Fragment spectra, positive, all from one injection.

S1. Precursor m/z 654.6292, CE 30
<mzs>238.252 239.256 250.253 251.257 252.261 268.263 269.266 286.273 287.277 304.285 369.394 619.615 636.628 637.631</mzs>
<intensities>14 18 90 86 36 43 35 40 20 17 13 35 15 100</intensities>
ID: Formula: undetermined. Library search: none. Elutes at 1097 s.

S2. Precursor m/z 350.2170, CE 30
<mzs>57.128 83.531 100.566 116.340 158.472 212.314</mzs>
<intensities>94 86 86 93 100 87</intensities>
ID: Composition C16H32NO7+; not identified further. This scan alone may not settle the call. Some main peaks are unassigned, so the spectrum may be mixed. Elutes at 1100 s.

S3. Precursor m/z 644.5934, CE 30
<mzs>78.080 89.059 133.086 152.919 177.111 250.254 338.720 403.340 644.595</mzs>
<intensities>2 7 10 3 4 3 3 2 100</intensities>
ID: A weak lead: Cer 40:1;O2, C40H79NO3, [M+Na]+. Confidence 0.65. Elutes at 1099 s.

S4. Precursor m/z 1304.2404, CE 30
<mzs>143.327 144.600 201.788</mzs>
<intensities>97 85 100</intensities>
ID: Composition C82H163N2O8+; not identified further. Another ion of the same compound would help confirm this. Some main peaks are unassigned, so the spectrum may be mixed. Elutes at 1103 s.

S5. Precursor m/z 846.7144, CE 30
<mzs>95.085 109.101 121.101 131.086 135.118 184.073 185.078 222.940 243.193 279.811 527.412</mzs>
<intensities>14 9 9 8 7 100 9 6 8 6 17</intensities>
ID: Tentative composition C48H98N2O7P+. The selected precursor is its M+1 isotope peak. Confidence 0.70. The spectrum may be mixed. Elutes at 1102 s.

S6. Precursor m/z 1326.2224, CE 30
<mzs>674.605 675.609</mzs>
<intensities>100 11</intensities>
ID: Composition C82H162N2NaO8+; not identified further. Another ion of the same compound would help confirm this. Some main peaks are unassigned, so the spectrum may be mixed. Elutes at 1097 s.

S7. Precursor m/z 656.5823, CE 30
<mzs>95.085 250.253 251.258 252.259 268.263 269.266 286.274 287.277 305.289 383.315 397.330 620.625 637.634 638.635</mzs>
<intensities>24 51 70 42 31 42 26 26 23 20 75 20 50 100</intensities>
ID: Main product ions: 397.330 C24H45O4+, 268.263 C17H34NO+, 250.253 C17H32N+. Tentative composition C39H78NO6+. The spectrum may be mixed. Elutes at 1099 s.

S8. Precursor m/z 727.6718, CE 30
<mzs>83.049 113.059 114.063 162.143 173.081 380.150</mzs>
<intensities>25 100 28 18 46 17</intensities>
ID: Fragments with one fitting formula: 113.059 C6H9O2+, 83.049 C5H7O+. Formula: undetermined. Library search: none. Elutes at 1100 s.

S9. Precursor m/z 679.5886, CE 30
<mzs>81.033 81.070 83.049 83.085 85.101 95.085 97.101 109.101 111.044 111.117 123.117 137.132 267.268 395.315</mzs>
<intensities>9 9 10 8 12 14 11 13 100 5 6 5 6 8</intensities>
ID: Assigned ions: 111.044 C6H7O2+, 95.085 C7H11+. Tentative composition C42H79O6+. Confidence 0.88. Elutes at 1100 s.
Candidates, with the chance of each: CCCCCCCCCCCCCCCCCC(=O)OC1COC2C(OC(=O)CCCCCCCCCCCCCCCCC)COC12 as [M+H]+ 0.18 | CCCCCCCCCCCCCCCCCC(=O)OCC1OCC(O)C(OC(=O)CCCCCCCCCCCCCCCCC)C1O as [M+H-H2O]+ 0.07 | CCCCCCCCCCCCCCCCCC(=O)OC(CO)C1OCC(O)C1OC(=O)CCCCCCCCCCCCCCCCC as [M+H-H2O]+ 0.05 | CC(C)CCCCCCCCCCCCCCC(=O)OC(CO)C1OCC(O)C1OC(=O)CCCCCCCCCCCCCCC(C)C as [M+H-H2O]+ 0.04 | other 0.66

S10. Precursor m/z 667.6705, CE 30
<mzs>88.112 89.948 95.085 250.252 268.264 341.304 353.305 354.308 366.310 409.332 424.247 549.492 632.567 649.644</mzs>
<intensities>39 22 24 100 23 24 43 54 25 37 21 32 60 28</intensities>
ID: Fragments with one fitting formula: 95.085 C7H11+, 88.112 C5H14N+. Formula: undetermined. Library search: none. Elutes at 1098 s.

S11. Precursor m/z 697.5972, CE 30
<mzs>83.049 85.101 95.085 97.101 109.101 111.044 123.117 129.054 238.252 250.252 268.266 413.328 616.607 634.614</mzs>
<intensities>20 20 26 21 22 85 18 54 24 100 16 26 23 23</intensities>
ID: Peaks explained: 129.054 C6H9O3+, 111.044 C6H7O2+, 95.085 C7H11+. Ion C42H81O7+, likely [M+H]+ of C42H80O7; structure open. Confidence 0.94. The spectrum may be mixed. Elutes at 1101 s.
Candidates for C42H80O7 [M+H]+, with the chance of each: CCCCCCCCCCCCCCCCCC(=O)OC(CO)C1OCC(O)C1OC(=O)CCCCCCCCCCCCCCCCC 0.11 | CC(C)CCCCCCCCCCCCCCC(=O)OCC(OC(=O)CCCCCCCCCCCCCCC(C)C)C1OCC(O)C1O 0.10 | CCCCCCCCCCCCCCCCCC(=O)OCC(OC(=O)CCCCCCCCCCCCCCCCC)C1OCC(O)C1O 0.09 | CCCCCCCCCCCCCCCCCC(=O)OCC1OCC(O)C(OC(=O)CCCCCCCCCCCCCCCCC)C1O 0.05 | other 0.65

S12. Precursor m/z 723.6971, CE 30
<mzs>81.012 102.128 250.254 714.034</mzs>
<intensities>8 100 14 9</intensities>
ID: A weak lead: Cer 45:2;O3, C45H87NO4, [M+NH4]+. Confidence 0.56. The spectrum may be mixed. Elutes at 1098 s.

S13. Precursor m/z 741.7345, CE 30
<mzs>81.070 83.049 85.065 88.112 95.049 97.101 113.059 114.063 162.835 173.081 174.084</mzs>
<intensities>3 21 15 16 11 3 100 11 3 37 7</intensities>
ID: Fragments with one fitting formula: 173.081 C8H13O4+, 113.059 C6H9O2+, 83.049 C5H7O+. Formula: undetermined. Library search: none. The spectrum may be mixed. Elutes at 1098 s.

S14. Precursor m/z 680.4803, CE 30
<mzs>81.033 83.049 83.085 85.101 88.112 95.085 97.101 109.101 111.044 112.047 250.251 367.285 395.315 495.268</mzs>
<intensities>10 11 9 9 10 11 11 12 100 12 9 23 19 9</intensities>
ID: Composition C42H67NO4P+; not identified further. Another ion of the same compound would help confirm this. The spectrum may be mixed. Elutes at 1097 s.

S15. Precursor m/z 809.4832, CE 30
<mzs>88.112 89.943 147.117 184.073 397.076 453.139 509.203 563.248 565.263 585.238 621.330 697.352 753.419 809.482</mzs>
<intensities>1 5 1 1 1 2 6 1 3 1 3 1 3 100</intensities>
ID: Precursor loses C4H8 to 753.419. Fragments with one fitting formula: 147.117 C11H15+, 88.112 C5H14N+. Formula: undetermined. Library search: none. Elutes at 1098 s.

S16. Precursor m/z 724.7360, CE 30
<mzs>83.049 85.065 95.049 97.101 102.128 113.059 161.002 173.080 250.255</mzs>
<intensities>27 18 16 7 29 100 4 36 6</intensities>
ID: Fragments with one fitting formula: 173.080 C8H13O4+, 113.059 C6H9O2+, 102.128 C6H16N+. Formula: undetermined. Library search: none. Elutes at 1098 s.

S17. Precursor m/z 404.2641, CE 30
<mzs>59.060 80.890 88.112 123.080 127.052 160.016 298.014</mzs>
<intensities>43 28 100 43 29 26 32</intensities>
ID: Tentative composition C20H38NO7+. This scan alone may not settle the call. Confidence 0.84. Elutes at 1097 s.

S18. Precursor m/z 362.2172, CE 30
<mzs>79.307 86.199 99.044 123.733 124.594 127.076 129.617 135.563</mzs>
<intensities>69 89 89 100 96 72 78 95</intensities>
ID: Tentative composition C17H32NO7+. This scan alone may not settle the call. Some main peaks are unassigned, so the spectrum may be mixed. Elutes at 1098 s.

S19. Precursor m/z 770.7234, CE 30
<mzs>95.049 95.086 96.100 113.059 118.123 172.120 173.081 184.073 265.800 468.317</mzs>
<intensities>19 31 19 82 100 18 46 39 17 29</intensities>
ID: Fragments with one fitting formula: 173.081 C8H13O4+, 118.123 C6H16NO+, 95.086 C7H11+. Formula: undetermined. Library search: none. Elutes at 1098 s.

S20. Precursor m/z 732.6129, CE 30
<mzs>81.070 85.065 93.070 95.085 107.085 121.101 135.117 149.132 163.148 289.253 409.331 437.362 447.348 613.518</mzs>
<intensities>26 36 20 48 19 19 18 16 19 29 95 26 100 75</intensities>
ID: Fragment formulas: 613.518 C40H69O4+, 437.362 C27H49O4+, 409.331 C25H45O4+, 95.085 C7H11+, 85.065 C5H9O+, 81.070 C6H9+. Tentative composition C45H82NO6+. Confidence 0.90. Elutes at 1099 s.

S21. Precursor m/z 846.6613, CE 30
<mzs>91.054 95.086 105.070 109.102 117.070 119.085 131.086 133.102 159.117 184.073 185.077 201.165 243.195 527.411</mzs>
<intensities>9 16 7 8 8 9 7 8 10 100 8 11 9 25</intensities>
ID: Fragments with one fitting formula: 159.117 C12H15+, 95.086 C7H11+, 91.054 C7H7+. Formula: undetermined. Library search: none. Elutes at 1100 s.

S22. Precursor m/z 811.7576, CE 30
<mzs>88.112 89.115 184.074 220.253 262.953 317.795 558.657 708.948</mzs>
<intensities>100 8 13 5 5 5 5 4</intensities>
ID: Tentative composition C50H100NO6+. The selected precursor is its M+1 isotope peak. Confidence 0.83. Elutes at 1101 s.

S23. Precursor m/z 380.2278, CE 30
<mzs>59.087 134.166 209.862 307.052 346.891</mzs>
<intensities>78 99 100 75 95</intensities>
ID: Tentative composition C17H34NO8+. Another ion of the same compound would help confirm this. Some main peaks are unassigned, so the spectrum may be mixed. Elutes at 1099 s.

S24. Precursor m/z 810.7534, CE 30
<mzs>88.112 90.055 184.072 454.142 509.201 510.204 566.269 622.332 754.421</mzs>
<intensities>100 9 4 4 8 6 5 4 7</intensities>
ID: Tentative composition C50H100NO6+. Confidence 0.85. Elutes at 1100 s.

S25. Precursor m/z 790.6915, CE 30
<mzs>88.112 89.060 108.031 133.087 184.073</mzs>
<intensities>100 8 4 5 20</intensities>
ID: Tentative composition C49H92NO6+. Class: Glycerolipids. Confidence 0.81. Elutes at 1103 s.

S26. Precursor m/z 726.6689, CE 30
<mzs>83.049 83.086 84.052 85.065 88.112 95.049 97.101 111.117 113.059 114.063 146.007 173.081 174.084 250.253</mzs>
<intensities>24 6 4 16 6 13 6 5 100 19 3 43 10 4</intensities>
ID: Fragments with one fitting formula: 173.081 C8H13O4+, 113.059 C6H9O2+, 83.049 C5H7O+. Formula: undetermined. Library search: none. Elutes at 1098 s.

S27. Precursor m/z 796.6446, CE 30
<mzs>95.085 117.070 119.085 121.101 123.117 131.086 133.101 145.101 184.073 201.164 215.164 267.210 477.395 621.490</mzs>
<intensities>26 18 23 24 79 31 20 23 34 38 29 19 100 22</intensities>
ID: Fragments with one fitting formula: 123.117 C9H15+, 121.101 C9H13+, 95.085 C7H11+. Formula: undetermined. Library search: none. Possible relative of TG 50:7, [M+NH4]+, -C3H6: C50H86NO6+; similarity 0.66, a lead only. Elutes at 1101 s.

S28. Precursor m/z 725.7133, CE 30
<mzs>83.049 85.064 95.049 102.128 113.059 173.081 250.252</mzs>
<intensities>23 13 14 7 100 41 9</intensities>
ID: Tentative formulas, best first: C45H93N2O4+ (score 0.58, explains 93%). If C45H93N2O4+: peaks explained: 250.252 C17H32N+, 173.081 C8H13O4+, 113.059 C6H9O2+, 95.049 C6H7O+, 85.064 C5H9O+, 83.049 C5H7O+. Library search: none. The spectrum may be mixed. Elutes at 1097 s.

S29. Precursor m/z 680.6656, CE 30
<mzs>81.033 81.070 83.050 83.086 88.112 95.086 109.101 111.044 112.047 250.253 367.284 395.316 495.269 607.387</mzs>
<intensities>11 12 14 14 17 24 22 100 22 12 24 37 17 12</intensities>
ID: Fragments with one fitting formula: 111.044 C6H7O2+, 109.101 C8H13+, 95.086 C7H11+. Formula: undetermined. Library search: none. Elutes at 1098 s.

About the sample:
Organism: Caenorhabditis elegans
MS platform: Thermo Orbitrap ID-X Tribrid
Study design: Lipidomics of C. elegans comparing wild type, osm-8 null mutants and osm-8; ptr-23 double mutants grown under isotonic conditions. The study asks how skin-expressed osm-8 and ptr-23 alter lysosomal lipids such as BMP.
This injection: method: positive mode lipidomics, C18; time: day 1 adult; material: whole worms (day 1 adults); medium: NGM plates with OP50, 51 mM NaCl; genotype: wild type
Dataset: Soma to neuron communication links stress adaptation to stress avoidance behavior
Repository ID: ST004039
